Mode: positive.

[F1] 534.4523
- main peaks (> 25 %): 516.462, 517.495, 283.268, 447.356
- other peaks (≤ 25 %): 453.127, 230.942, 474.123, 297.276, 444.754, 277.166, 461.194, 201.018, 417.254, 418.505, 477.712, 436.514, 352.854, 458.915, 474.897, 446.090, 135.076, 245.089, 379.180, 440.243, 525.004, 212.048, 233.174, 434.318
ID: Tentative composition C33H60NO4+. A better scan would help confirm this. Much of the strong signal is not assigned to this ion. Eluted at 934 s.

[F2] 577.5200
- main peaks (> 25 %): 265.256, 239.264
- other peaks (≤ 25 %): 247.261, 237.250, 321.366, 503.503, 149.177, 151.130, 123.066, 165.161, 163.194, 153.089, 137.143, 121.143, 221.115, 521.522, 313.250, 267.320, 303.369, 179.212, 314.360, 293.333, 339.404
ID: Tentative composition C37H69O4+. A better scan would help confirm this. Much of the strong signal is not assigned to this ion. Eluted at 939 s.

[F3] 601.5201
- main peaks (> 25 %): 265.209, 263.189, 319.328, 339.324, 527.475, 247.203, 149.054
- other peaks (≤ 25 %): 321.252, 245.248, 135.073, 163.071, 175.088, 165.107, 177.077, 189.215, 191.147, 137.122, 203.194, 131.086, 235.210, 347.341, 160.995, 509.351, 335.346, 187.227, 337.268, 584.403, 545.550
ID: Tentative composition C39H69O4+. A better scan would help confirm this. Much of the strong signal is not assigned to this ion. Eluted at 942 s.

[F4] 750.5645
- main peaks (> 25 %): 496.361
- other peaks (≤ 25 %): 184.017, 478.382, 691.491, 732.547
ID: Tentative composition C40H81NO9P+. A better scan would help confirm this. Eluted at 953 s.

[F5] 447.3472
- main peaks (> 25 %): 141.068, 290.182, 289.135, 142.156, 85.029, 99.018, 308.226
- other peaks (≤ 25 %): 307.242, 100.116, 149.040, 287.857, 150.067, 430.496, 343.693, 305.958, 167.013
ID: Ion formula C28H47O4+; adduct and structure open. A better scan would help confirm this. Much of the strong signal is not assigned to this ion. Eluted at 954 s.

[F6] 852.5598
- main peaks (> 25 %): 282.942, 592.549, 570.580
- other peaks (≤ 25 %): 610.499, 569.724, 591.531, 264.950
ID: Tentative composition C43H83NO13P+. A better scan would help confirm this. Eluted at 958 s.

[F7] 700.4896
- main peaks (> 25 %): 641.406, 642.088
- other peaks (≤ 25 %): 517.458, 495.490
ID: Tentative composition C36H72NNaO8P+. A better scan would help confirm this. Eluted at 962 s.

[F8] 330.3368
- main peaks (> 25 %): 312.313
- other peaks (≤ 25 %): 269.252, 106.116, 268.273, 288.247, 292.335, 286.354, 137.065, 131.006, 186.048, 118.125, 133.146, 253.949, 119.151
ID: Tentative composition C20H44NO2+. A better scan would help confirm this. Much of the strong signal is not assigned to this ion. Eluted at 965 s.

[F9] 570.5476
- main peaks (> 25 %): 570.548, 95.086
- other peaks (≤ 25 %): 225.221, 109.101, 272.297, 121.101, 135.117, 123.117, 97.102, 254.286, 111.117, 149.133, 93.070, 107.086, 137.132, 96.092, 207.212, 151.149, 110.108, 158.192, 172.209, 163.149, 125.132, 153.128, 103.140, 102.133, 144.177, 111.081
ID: Fragments with one fitting formula: 149.133 C11H17+, 137.132 C10H17+, 135.117 C10H15+, 123.117 C9H15+, 121.101 C9H13+, 111.117 C8H15+, 109.101 C8H13+, 107.086 C8H11+, 97.102 C7H13+, 95.086 C7H11+, 93.070 C7H9+. Formula candidates: C35H72NO4+ 0.40. Eluted at 965 s.

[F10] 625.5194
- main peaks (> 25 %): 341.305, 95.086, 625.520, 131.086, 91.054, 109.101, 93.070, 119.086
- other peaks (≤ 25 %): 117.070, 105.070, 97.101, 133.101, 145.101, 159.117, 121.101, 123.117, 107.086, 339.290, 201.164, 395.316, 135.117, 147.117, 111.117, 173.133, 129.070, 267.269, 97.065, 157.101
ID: Tentative composition C41H69O4+. Eluted at 965 s.
Annotated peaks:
  91.054 C7H7+
  93.070 C7H9+
  95.086 C7H11+
  97.065 C6H9O+
  97.101 C7H13+
  105.070 C8H9+
  107.086 C8H11+
  109.101 C8H13+
  111.117 C8H15+
  117.070 C9H9+
  119.086 C9H11+
  121.101 C9H13+
  123.117 C9H15+
  129.070 C10H9+
  131.086 C10H11+
  133.101 C10H13+
  135.117 C10H15+
  145.101 C11H13+
  147.117 C11H15+
  157.101 C12H13+
  159.117 C12H15+
  173.133 C13H17+
  201.164 C15H21+
  267.269 C18H35O+
  339.290 C21H39O3+
  341.305 C21H41O3+
  395.316 C24H43O4+
  625.520 precursor

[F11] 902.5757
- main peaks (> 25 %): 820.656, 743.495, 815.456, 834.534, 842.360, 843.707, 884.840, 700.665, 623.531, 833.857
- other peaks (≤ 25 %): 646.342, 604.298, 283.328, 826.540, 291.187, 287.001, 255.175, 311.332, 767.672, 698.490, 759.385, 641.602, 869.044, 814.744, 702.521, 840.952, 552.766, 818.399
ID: Tentative composition C47H85NO13P+. Eluted at 966 s.

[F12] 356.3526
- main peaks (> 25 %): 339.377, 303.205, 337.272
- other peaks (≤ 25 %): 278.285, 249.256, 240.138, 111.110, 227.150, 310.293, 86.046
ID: Ion formula C22H46NO2+; adduct and structure open. Much of the strong signal is not assigned to this ion. Eluted at 967 s.

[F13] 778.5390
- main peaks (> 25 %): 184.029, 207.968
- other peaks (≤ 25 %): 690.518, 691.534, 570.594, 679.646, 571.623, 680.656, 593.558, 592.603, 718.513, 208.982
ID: Tentative composition C44H77NO8P+. Eluted at 970 s.

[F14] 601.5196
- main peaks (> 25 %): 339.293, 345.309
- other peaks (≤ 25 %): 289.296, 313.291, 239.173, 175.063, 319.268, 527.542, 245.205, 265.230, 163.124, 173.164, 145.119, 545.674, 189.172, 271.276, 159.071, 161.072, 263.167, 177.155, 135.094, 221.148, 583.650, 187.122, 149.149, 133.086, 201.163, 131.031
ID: Ion formula C39H69O4+; adduct and structure open. A better scan would help confirm this. Much of the strong signal is not assigned to this ion. Eluted at 970 s.

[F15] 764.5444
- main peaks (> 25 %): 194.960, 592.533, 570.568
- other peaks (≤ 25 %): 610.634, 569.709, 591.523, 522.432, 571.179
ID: Tentative composition C40H79NO10P+. A better scan would help confirm this. Eluted at 974 s.

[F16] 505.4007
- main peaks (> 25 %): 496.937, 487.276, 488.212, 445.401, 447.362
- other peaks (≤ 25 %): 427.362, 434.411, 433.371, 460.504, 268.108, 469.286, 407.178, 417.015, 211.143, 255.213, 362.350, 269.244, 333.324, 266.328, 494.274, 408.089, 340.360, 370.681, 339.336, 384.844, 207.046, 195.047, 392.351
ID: Tentative composition C30H53N2O4+. A better scan would help confirm this. Much of the strong signal is not assigned to this ion. Eluted at 975 s.

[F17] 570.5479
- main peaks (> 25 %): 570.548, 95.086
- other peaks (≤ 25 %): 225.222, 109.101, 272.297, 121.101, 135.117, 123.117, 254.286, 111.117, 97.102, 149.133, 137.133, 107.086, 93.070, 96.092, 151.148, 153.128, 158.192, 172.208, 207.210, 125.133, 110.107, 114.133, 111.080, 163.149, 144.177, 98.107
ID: Tentative composition C35H72NO4+. A better scan would help confirm this. Eluted at 989 s.
Annotated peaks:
  93.070 C7H9+
  95.086 C7H11+
  97.102 C7H13+
  107.086 C8H11+
  109.101 C8H13+
  111.080 C7H11O+
  111.117 C8H15+
  121.101 C9H13+
  123.117 C9H15+
  125.133 C9H17+
  135.117 C10H15+
  137.133 C10H17+
  149.133 C11H17+
  151.148 C11H19+
  153.128 C10H17O+
  163.149 C12H19+
  207.210 C15H27+
  225.222 C15H29O+
  570.548 precursor

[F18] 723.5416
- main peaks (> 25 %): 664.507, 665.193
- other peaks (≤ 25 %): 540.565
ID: Lipid SM 34:2;O2 (C39H77N2O6P, [M+Na]+); chains and positions are not fixed. A better scan would help confirm this. Eluted at 990 s.

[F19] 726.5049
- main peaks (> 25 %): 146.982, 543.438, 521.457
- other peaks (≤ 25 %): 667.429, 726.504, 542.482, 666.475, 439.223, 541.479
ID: Likely formula C38H74NO8P ([M+Na]+, ion C38H74NNaO8P+). Likely class: Glycerophospholipids. Eluted at 991 s.
Annotated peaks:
  146.982 C2H5NaO4P+
  521.457 C33H61O4+
  543.438 C33H60NaO4+
  726.504 precursor

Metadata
Sample origin: Homo sapiens
Instrument: LTQ Orbitrap Velos
Treatment: viral protein orf10 plasmid
Time: 48 h
Strain: HEK293T
Material: cells
Data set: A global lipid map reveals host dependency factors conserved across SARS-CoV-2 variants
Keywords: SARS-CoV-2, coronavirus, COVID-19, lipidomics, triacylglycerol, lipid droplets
